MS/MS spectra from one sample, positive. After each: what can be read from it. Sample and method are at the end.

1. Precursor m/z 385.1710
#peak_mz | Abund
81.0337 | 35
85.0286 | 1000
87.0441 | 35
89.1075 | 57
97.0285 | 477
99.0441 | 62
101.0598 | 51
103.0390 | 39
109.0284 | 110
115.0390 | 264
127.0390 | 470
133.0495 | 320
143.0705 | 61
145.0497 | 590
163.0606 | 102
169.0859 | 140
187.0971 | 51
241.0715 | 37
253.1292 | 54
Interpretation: Ion C15H29O11+, likely [M+H]+ of C15H28O11; structure open. (p = 0.73). Eluted at 32 s.
Peaks: 253.1292 C10H21O7+ | 187.0971 C9H15O4+ | 169.0859 C9H13O3+ | 163.0606 C6H11O5+ | 145.0497 C6H9O4+ | 143.0705 C7H11O3+ | 133.0495 C5H9O4+ | 127.0390 C6H7O3+ | 115.0390 C5H7O3+ | 109.0284 C6H5O2+ | 101.0598 C5H9O2+ | 99.0441 C5H7O2+ | 97.0285 C5H5O2+ | 85.0286 C4H5O2+

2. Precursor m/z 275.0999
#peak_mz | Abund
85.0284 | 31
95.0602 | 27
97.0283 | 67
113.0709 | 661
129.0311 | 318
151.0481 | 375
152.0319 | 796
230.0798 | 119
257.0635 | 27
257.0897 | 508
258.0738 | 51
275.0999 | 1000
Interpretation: Ion formula probably C12H16N2NaO4+. (p = 0.54). Eluted at 32 s.
Possible structures for C12H16N2O4 [M+Na]+ (probability): 0.21 NC(CCC(=O)NCc1ccccc1O)C(=O)O | 0.10 NC(CCC(=O)NCc1ccc(O)cc1)C(=O)O | 0.69 something else
Peaks: 275.0999 C12H16N2NaO4+ (precursor) | 258.0738 C12H13NNaO4+ | 257.0897 C12H14N2NaO3+ | 230.0798 C11H13NNaO3+ | 152.0319 C5H7NNaO3+ | 151.0481 C5H8N2NaO2+ | 129.0311 C7H6NaO+ | 113.0709 C5H9N2O+ | 97.0283 C5H5O2+

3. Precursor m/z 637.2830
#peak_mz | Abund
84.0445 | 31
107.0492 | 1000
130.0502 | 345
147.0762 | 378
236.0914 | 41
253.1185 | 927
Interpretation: By mass alone: 147.0762 C5H11N2O3+, 130.0502 C5H8NO3+, 107.0492 C7H7O+. Candidate ion formulas, none certain: C27H45N2O15+ 0.15. Eluted at 32 s.

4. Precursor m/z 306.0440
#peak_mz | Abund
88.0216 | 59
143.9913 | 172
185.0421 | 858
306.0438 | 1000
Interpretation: Likely CN(C)C(=S)SC1OC(CO)C(O)C(O)C1O (C9H17NO5S2, [M+Na]+). (p = 0.75). Eluted at 33 s.
Possible structures for C9H17NO5S2 [M+Na]+ (probability): 0.75 CN(C)C(=S)SC1OC(CO)C(O)C(O)C1O | 0.25 something else
Peaks: 306.0438 C9H17NNaO5S2+ (precursor) | 143.9913 C3H7NNaS2+ | 88.0216 C3H6NS+

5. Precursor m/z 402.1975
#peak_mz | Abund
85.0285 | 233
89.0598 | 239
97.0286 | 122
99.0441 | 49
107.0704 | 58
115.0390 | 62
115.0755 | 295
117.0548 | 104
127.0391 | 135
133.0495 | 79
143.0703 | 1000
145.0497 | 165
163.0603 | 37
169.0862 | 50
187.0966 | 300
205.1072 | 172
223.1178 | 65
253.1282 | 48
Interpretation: Ion C15H32NO11+, likely [M+NH4]+ of C15H28O11; structure open. (p = 0.81). Eluted at 34 s.
Peaks: 253.1282 C10H21O7+ | 223.1178 C9H19O6+ | 205.1072 C9H17O5+ | 187.0966 C9H15O4+ | 169.0862 C9H13O3+ | 145.0497 C6H9O4+ | 143.0703 C7H11O3+ | 133.0495 C5H9O4+ | 127.0391 C6H7O3+ | 117.0548 C5H9O3+ | 115.0755 C6H11O2+ | 115.0390 C5H7O3+ | 107.0704 C4H11O3+ | 99.0441 C5H7O2+ | 97.0286 C5H5O2+ | 89.0598 C4H9O2+ | 85.0285 C4H5O2+

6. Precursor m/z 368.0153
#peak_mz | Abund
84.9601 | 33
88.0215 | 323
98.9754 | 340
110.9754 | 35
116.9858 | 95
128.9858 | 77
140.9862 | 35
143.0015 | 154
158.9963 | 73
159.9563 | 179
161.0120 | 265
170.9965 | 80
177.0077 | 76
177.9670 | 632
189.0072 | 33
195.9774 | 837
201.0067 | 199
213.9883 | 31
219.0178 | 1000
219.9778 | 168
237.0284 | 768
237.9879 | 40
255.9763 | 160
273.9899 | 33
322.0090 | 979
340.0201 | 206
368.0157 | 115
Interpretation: Mass differences fit CO to 340.0201, CH2O2 to 322.0090. Eluted at 35 s.

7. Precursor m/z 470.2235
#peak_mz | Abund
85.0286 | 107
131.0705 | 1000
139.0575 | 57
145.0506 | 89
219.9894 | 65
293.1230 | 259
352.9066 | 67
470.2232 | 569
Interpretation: Ion C19H36NO12+, likely [M+NH4]+ of C19H32O12; structure open. (p = 0.71). Eluted at 35 s.
Peaks: 470.2232 C19H36NO12+ (precursor) | 293.1230 C12H21O8+ | 131.0705 C6H11O3+ | 85.0286 C4H5O2+

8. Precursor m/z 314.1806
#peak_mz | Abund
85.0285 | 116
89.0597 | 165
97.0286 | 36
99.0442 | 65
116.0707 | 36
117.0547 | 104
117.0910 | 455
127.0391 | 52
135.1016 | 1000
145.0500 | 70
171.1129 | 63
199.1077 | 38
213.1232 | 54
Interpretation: Ion formula probably C12H28NO8+. (p = 0.60). Eluted at 35 s.
Peaks: 145.0500 C6H9O4+ | 135.1016 C6H15O3+ | 127.0391 C6H7O3+ | 117.0910 C6H13O2+ | 117.0547 C5H9O3+ | 99.0442 C5H7O2+ | 89.0597 C4H9O2+ | 85.0285 C4H5O2+

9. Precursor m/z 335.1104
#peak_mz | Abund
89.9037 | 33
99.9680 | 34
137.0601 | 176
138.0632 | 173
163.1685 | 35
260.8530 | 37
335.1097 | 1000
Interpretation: Ion formula probably C12H24KO8+. Another ion of the same compound would help confirm this. Eluted at 38 s.

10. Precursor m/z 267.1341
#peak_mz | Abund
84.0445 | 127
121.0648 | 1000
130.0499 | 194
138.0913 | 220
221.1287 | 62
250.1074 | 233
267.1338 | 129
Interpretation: Likely gamma-glutamyltyramine, NC(CCC(=O)NCCc1ccc(O)cc1)C(=O)O (C13H18N2O4, [M+H]+). Likely class: Carboxylic acids and derivatives. (p = 0.72). Eluted at 38 s.
Possible structures for C13H18N2O4 [M+H]+ (probability): 0.72 gamma-glutamyltyramine, NC(CCC(=O)NCCc1ccc(O)cc1)C(=O)O | 0.03 NC(=O)CCC(NCCc1ccc(O)cc1)C(=O)O | 0.25 something else
Peaks: 267.1338 C13H19N2O4+ (precursor) | 250.1074 C13H16NO4+ | 221.1287 C12H17N2O2+ | 138.0913 C8H12NO+ (*NCCc1ccc(O)cc1) | 130.0499 C5H8NO3+ (*C(=O)CCC(N)C(=O)O) | 121.0648 C8H9O+ (*CCc1ccc(O)cc1) | 84.0445 C4H6NO+

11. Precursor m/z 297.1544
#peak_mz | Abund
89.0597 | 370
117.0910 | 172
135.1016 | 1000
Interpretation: Ion formula probably C12H25O8+. (p = 0.63). Eluted at 38 s.
Peaks: 135.1016 C6H15O3+ | 117.0910 C6H13O2+ | 89.0597 C4H9O2+

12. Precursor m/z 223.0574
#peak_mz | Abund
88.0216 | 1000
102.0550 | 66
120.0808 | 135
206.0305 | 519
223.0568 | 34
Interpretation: [M+H]+ of C7H14N2O2S2; best candidate, uncertain: 2-amino-4-(dimethylcarbamothioylsulfanyl)butanoic acid, CN(C)C(=S)SCCC(N)C(=O)O. Likely class: Carboxylic acids and derivatives. (p = 0.54). Eluted at 41 s.
Possible structures for C7H14N2O2S2 [M+H]+ (probability): 0.54 2-amino-4-(dimethylcarbamothioylsulfanyl)butanoic acid, CN(C)C(=S)SCCC(N)C(=O)O | 0.46 something else
Peaks: 223.0568 C7H15N2O2S2+ (precursor) | 206.0305 C7H12NO2S2+ | 102.0550 C4H8NO2+ | 88.0216 C3H6NS+

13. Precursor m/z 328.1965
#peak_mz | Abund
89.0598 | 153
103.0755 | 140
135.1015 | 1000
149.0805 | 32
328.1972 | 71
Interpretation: Candidate ion formulas, none certain: C13H30NO8+ 0.78. Top candidate: [M+NH4]+ of C13H26O8. If C13H30NO8+: assigned ions: 135.1015 C6H15O3+, 103.0755 C5H11O2+, 89.0598 C4H9O2+. Eluted at 41 s.

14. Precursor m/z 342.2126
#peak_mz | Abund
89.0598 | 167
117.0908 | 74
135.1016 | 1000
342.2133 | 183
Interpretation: Candidate ion formulas, none certain: C14H32NO8+ 0.84. Top candidate: [M+NH4]+ of C14H28O8. If C14H32NO8+: peaks explained: 135.1016 C6H15O3+, 117.0908 C6H13O2+, 89.0598 C4H9O2+. Eluted at 43 s.

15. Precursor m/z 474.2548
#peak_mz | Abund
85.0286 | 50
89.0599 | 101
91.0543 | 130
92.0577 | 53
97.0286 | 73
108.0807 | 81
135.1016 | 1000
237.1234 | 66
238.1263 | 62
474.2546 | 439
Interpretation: By mass alone: 135.1016 C6H15O3+, 108.0807 C7H10N+, 97.0286 C5H5O2+, 91.0543 C7H7+, 89.0599 C4H9O2+, 85.0286 C4H5O2+. Eluted at 69 s.

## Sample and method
Species: Cucumis melo
Acquired on: Q Exactive
Study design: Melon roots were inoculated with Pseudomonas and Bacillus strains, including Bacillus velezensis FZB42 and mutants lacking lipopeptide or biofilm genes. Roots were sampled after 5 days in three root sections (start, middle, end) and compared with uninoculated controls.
This injection: treatment: Bacillus velezensis FZB42; time: 5 days; material: root, end section
Project: bacterized roots
Keywords: Bacterized melon roots
MassIVE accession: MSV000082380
